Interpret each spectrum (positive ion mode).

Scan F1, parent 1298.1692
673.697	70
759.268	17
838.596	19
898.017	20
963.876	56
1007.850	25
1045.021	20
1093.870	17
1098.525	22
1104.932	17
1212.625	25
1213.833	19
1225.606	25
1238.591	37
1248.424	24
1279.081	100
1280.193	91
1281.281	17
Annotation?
Tentative composition C90H153O4+. Another ion of the same compound would help confirm this. RT 1767 s.

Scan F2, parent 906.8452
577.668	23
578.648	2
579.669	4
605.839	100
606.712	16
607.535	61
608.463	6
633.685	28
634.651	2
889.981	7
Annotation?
Tentative composition C57H112NO6+. A better scan would help confirm this. RT 1767 s.

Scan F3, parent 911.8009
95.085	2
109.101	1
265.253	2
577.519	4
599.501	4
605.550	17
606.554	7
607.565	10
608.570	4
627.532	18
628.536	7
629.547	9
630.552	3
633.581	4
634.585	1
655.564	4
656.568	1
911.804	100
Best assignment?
C57H108NaO6+; most likely C57H108O6 as [M+Na]+. No structure assigned. Likely class: Glycerolipids. RT 1768 s.

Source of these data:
Species: Homo sapiens
MS platform: LTQ Velos ETD
Method: LC-MS/MS lipidomics, positive mode
Material: blood plasma
Title: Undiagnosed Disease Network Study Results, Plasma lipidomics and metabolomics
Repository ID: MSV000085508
